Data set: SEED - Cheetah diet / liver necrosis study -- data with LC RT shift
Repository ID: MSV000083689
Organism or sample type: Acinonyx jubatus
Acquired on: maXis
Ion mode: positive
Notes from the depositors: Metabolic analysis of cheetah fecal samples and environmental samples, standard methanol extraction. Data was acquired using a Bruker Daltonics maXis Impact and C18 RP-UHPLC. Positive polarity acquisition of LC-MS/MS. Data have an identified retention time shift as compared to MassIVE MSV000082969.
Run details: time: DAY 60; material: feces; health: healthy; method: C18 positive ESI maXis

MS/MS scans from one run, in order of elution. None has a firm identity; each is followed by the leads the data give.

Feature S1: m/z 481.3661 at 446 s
MZ=121.101|INT=14 (C9H13+)
MZ=149.133|INT=14 (C11H17+)
MZ=163.148|INT=38 (C12H19+)
MZ=165.092|INT=14 (C10H13O2+)
MZ=201.163|INT=15 (C15H21+)
MZ=203.180|INT=26 (C15H23+)
MZ=215.179|INT=15 (C16H23+)
MZ=423.362|INT=26
MZ=441.371|INT=17
MZ=481.366|INT=100 (C30H50NaO3+ precursor)
What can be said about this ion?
Ion C30H50NaO3+, likely [M+Na]+ of C30H50O3; structure open.

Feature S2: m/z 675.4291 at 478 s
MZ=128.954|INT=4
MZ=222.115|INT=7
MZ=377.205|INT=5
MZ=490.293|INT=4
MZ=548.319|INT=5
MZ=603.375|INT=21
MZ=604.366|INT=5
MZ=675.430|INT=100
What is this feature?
Ion formula C34H60N4NaO8+; adduct and structure open. A better scan would help confirm this.

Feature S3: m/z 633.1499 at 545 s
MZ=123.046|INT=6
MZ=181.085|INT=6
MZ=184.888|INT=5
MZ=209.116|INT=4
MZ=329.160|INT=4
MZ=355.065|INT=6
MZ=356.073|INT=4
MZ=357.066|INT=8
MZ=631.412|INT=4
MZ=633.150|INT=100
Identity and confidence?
Reads as siloxane background ion. A better scan would help confirm this.

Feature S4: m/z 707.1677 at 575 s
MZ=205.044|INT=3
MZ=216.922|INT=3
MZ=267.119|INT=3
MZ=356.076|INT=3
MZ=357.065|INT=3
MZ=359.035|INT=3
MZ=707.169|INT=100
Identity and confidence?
Reads as siloxane background ion. A better scan would help confirm this.

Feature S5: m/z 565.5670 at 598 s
MZ=281.293|INT=12
MZ=282.280|INT=100 (C18H36NO+)
MZ=283.284|INT=26
MZ=299.307|INT=24 (C18H39N2O+)
MZ=300.311|INT=6
MZ=309.325|INT=16
MZ=310.311|INT=98 (C20H40NO+)
MZ=311.316|INT=15
MZ=327.336|INT=13 (C20H43N2O+)
MZ=565.569|INT=10 (C36H73N2O2+ precursor)
Which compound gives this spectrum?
Ion formula probably C36H73N2O2+. This spectrum alone may not be enough to confirm it.
Ranked candidates for C36H72N2O2 [M+H]+: 0.11 N-[2-(hexadecanoylamino)ethyl]octadecanamide, CCCCCCCCCCCCCCCCCC(=O)NCCNC(=O)CCCCCCCCCCCCCCC | 0.05 CCCCCCCCCCCCCCCC(=O)NCCN(CC)C(=O)CCCCCCCCCCCCCCC (in silico) | 0.84 not listed

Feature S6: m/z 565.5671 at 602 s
MZ=281.295|INT=22 (C18H37N2+)
MZ=282.280|INT=100 (C18H36NO+)
MZ=283.284|INT=22
MZ=299.305|INT=23 (C18H39N2O+)
MZ=309.326|INT=18 (C20H41N2+)
MZ=310.310|INT=94 (C20H40NO+)
MZ=311.315|INT=27
MZ=327.336|INT=20
MZ=328.339|INT=5
MZ=565.564|INT=7 (C36H73N2O2+ precursor)
What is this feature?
Ion formula probably C36H73N2O2+. This spectrum alone may not be enough to confirm it.
Ranked candidates for C36H72N2O2 [M+H]+: 0.11 N-[2-(hexadecanoylamino)ethyl]octadecanamide, CCCCCCCCCCCCCCCCCC(=O)NCCNC(=O)CCCCCCCCCCCCCCC | 0.05 CCCCCCCCCCCCCCCC(=O)NCCN(CC)C(=O)CCCCCCCCCCCCCCC (in silico) | 0.84 not listed

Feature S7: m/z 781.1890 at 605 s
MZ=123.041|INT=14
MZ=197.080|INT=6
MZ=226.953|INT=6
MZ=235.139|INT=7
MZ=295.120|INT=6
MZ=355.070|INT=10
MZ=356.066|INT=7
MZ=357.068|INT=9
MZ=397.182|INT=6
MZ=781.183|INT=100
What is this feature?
Reads as siloxane background ion. A better scan would help confirm this.

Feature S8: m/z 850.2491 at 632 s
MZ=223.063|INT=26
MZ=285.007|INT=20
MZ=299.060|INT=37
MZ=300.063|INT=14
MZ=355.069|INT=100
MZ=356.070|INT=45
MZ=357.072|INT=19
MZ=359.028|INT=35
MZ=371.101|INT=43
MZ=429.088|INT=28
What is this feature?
Reads as siloxane background ion.

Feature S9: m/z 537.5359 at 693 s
MZ=158.964|INT=8
MZ=281.297|INT=9
MZ=282.280|INT=100 (C18H36NO+)
MZ=283.285|INT=22
MZ=299.307|INT=16
What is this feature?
Ion C34H69N2O2+, likely [M+H]+ of C34H68N2O2; structure open. A better scan would help confirm this.
Ranked candidates for C34H68N2O2 [M+H]+: 0.32 N-[2-(hexadecanoylamino)ethyl]hexadecanamide, CCCCCCCCCCCCCCCC(=O)NCCNC(=O)CCCCCCCCCCCCCCC | 0.05 2-hexyl-N-[2-(2-hexyldecanoylamino)ethyl]decanamide, CCCCCCCCC(CCCCCC)C(=O)NCCNC(=O)C(CCCCCC)CCCCCCCC | 0.63 not listed

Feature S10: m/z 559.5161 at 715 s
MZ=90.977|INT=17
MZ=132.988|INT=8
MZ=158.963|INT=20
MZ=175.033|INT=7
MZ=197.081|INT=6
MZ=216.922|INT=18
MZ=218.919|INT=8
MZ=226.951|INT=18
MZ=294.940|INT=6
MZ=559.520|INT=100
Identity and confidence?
Reads as inorganic or metal-containing ion.

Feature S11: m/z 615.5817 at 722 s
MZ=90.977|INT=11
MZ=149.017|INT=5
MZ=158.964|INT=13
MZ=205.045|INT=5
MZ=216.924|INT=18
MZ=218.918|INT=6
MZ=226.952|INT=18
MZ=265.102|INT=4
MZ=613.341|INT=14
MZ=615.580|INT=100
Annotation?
Reads as inorganic or metal-containing ion.

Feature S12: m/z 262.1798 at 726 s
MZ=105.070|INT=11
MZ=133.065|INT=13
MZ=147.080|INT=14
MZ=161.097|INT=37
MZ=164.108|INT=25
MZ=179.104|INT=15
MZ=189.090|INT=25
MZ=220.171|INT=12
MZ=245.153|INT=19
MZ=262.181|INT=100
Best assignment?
Ion formula C16H24NO2+; adduct and structure open. A better scan would help confirm this.

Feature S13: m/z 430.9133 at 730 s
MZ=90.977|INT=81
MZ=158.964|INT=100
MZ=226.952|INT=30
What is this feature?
Reads as salt cluster ion (C6H6O12Na7+).

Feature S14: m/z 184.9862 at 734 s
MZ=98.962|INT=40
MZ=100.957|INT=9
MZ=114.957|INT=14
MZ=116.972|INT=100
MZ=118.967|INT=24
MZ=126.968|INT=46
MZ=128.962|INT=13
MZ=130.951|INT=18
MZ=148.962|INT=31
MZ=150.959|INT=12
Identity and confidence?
Reads as inorganic or metal-containing ion.
